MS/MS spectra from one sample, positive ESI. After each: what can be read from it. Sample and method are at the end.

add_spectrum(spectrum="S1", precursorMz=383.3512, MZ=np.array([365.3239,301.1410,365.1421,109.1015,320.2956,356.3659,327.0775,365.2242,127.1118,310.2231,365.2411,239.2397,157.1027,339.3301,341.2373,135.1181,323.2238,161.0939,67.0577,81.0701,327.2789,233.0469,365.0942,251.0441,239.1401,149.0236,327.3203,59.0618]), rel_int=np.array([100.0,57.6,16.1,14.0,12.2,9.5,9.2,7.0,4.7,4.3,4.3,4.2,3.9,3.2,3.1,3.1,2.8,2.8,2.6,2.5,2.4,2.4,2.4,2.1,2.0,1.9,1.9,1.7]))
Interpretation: Ion formula probably C24H47O3+. This ion alone may not settle the call. Observed at 218 s.

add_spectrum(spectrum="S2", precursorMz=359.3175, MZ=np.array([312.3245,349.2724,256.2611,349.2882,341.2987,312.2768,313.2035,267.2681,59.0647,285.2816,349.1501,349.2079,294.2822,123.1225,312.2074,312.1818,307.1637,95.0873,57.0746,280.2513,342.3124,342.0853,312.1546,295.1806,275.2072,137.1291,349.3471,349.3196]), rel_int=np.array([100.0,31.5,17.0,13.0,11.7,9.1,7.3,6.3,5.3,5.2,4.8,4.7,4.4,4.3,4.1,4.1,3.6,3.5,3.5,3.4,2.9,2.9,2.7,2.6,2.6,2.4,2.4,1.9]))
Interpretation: Ion formula C21H43O4+; adduct and structure open. This scan alone may not settle the call. Much of the strong signal is not assigned to this ion. Observed at 220 s.

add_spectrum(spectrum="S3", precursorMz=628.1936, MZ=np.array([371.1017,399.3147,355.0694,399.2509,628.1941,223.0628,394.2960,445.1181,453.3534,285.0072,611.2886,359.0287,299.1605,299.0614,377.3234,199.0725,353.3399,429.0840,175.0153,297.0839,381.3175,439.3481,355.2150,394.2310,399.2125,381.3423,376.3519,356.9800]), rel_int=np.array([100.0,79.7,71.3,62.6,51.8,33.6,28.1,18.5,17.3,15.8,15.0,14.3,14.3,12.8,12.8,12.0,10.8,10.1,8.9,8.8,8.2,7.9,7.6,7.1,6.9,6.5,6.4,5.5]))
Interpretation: Reads as siloxane background ion. This scan alone may not settle the call. Confidence 0.93. Observed at 237 s.

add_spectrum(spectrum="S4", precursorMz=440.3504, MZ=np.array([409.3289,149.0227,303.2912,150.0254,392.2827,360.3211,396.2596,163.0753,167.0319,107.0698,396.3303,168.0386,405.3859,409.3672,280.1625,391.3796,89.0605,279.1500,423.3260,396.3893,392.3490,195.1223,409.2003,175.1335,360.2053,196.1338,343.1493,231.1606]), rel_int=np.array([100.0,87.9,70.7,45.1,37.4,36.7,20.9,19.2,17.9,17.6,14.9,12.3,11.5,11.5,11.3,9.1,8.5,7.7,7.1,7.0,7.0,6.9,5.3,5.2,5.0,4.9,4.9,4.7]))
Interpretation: Small ions: 107.0698 C4H11O3+, 89.0605 C4H9O2+. No confident formula. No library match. Observed at 241 s.

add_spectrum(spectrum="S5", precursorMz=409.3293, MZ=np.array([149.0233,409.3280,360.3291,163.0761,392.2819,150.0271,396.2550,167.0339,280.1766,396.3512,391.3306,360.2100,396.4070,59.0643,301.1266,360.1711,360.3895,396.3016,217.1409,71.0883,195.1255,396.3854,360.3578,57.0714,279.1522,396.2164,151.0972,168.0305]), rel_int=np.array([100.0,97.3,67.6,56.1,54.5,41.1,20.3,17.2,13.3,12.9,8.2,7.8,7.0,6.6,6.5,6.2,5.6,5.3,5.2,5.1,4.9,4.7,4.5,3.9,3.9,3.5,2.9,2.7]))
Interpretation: Ion formula probably C23H46NaO4+. This ion alone may not settle the call. Observed at 241 s.

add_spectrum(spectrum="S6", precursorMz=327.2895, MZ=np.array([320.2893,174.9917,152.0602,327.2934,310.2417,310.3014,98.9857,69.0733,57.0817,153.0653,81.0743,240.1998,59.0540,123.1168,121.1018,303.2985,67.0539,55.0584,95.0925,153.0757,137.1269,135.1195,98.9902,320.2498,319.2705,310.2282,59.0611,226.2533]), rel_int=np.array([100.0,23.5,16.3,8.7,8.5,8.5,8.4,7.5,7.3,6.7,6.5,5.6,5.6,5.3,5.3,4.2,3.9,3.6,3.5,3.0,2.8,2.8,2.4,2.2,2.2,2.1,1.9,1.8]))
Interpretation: Small ions: 123.1168 C9H15+, 121.1018 C9H13+. No confident formula. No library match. Observed at 217 s.

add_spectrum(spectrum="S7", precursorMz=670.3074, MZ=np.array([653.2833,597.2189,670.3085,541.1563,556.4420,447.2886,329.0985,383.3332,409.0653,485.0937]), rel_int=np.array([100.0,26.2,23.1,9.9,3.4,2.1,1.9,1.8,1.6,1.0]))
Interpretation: Mass differences fit NH3 to 653.2833. Formula candidates: C32H48NO14+ (score 0.43, explains 93%); C36H45N3NaO8+ (score 0.09, explains 93%). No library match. Observed at 219 s.

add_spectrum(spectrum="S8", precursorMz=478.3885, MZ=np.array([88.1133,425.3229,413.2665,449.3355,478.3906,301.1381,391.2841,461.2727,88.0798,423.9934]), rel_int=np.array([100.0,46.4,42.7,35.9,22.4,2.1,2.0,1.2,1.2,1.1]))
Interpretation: Ion formula probably C29H52NO4+. This scan alone may not settle the call. Much of the strong signal is not assigned to this ion. Observed at 206 s.

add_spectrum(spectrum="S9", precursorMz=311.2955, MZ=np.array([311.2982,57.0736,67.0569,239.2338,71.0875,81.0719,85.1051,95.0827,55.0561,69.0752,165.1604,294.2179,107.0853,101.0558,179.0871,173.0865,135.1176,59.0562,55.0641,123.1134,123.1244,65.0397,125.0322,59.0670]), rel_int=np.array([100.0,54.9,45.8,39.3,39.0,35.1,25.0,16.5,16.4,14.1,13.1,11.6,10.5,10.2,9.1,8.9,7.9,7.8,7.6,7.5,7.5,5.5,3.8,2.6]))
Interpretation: Small ions: 65.0397 C5H5+. No confident formula. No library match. Observed at 233 s.

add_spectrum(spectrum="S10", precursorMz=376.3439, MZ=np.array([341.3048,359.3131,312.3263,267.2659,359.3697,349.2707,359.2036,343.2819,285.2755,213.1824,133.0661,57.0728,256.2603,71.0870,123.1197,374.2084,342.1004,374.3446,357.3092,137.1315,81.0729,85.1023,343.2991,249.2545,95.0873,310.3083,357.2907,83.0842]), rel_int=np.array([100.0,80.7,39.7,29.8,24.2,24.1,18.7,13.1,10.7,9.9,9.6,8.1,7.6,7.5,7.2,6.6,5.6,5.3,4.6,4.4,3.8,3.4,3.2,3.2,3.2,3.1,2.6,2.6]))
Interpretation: Ion formula probably C21H46NO4+. This scan alone may not settle the call. Observed at 220 s.

add_spectrum(spectrum="S11", precursorMz=381.2987, MZ=np.array([381.2980,341.3047,359.3154,267.2685,312.3279,102.1288,349.2702,376.3324,285.2783,359.3640,103.1321,343.2818,342.0948,357.2953,359.3820,359.2049,374.3340,256.2580,376.3073,340.2304,359.1852,374.2234,359.1559,349.2463,357.3193,349.2948,376.2718,376.3693]), rel_int=np.array([100.0,71.2,43.8,19.6,16.8,8.2,7.3,6.1,5.3,4.2,3.6,3.3,3.3,3.2,3.2,2.9,2.7,2.6,2.5,2.4,2.2,2.1,2.0,2.0,1.8,1.8,1.8,1.8]), assignment=["C21H42NaO4+ (precursor)","C21H41O3+ loss of HNaO","","C18H35O+ loss of C3H7NaO3","","","C20H38NaO3+ loss of CH4O","","C18H37O2+ loss of C3H5NaO2","","","","","","","","","","","","","","","","","","",""])
Interpretation: Ion formula probably C21H42NaO4+. This ion alone may not settle the call. Confidence 0.77. Observed at 221 s.

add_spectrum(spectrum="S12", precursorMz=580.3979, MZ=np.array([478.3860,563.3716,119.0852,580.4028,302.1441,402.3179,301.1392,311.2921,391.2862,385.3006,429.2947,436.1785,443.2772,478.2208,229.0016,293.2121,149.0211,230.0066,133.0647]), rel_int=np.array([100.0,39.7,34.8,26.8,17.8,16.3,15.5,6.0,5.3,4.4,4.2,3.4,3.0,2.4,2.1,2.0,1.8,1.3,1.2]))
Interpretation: Mass differences fit NH3 to 563.3716. Formula candidates: C31H54N3O7+ (score 0.15, explains 94%). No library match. Observed at 234 s.

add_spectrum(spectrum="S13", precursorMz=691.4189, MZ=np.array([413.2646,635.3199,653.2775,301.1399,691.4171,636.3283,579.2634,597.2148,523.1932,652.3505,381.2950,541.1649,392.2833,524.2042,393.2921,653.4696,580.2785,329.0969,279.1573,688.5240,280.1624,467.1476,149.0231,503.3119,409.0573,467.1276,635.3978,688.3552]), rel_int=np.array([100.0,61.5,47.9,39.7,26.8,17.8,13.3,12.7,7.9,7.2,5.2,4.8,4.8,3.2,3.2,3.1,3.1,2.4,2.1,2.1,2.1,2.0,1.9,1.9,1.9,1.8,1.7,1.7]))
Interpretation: Ion formula probably C40H60NaO8+. This scan alone may not settle the call. Observed at 222 s.

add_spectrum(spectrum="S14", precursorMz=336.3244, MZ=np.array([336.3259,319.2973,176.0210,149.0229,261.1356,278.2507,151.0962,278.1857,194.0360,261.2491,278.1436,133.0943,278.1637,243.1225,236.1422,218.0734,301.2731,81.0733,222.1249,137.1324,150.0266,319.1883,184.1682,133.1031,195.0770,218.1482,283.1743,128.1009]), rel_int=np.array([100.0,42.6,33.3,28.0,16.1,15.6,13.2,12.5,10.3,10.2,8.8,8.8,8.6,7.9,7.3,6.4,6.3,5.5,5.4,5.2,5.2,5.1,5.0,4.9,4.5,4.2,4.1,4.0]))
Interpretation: Ion formula probably C22H42NO+. This scan alone may not settle the call. Observed at 228 s.

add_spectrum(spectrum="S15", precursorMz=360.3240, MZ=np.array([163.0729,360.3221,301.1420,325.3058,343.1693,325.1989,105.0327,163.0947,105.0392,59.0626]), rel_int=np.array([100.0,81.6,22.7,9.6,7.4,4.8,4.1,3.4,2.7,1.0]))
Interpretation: Ion formula C22H43NNaO+; adduct and structure open. This ion alone may not settle the call. Much of the strong signal is not assigned to this ion. Observed at 240 s.

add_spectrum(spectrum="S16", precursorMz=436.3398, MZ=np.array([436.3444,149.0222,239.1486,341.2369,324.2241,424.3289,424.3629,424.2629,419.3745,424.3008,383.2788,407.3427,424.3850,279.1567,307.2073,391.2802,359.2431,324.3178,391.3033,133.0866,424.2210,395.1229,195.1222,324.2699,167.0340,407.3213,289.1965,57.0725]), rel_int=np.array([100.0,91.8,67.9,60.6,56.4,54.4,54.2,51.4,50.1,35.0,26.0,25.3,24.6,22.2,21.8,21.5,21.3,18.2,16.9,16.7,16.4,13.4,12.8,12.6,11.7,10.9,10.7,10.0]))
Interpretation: Ion formula probably C26H46NO4+. Much of the strong signal is not assigned to this ion. Observed at 208 s.

add_spectrum(spectrum="S17", precursorMz=803.5392, MZ=np.array([413.2668,803.5383,429.2396,301.1438,429.3194,429.3710]), rel_int=np.array([100.0,37.4,16.6,1.9,1.5,1.0]), assignment=["","C48H76NaO8+ (precursor)","C27H34NaO3+","","",""])
Interpretation: Ion formula probably C48H76NaO8+. Likely class: Steroids and steroid derivatives. Confidence 0.77. Observed at 230 s.

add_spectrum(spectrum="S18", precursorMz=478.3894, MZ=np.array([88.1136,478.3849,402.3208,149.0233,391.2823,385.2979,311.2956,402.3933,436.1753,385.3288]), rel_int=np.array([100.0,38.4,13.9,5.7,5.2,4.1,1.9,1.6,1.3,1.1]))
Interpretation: Ion formula probably C29H52NO4+. This scan alone may not settle the call. Much of the strong signal is not assigned to this ion. Observed at 234 s.

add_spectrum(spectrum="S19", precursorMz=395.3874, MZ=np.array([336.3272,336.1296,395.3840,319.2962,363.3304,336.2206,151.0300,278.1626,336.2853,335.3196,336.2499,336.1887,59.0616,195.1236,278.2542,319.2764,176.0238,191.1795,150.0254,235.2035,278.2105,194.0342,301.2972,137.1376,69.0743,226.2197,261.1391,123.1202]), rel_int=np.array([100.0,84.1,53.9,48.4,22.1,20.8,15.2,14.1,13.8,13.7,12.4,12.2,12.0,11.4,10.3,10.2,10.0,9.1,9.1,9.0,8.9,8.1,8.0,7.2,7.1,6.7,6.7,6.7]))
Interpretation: Small ions: 59.0616 C2H7N2+. No confident formula. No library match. Observed at 229 s.

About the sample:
Species: Mus musculus
Time: 1 year old
Genotype: ABCA1/ABCG1 double knockout, RPE specific (Tyrosinase Cre)
Method: QTOF positive mode
Material: retinal tissue
Sex: male
Data set: Metabolomics Workbench ST000681 - GNPS - Retinal tissue knockout to study efflux of cholesterol (AGCA1/G1 double KO - TY and LysM cre)
Keywords: Metabolomics Workbench, ST000681, MS analysis
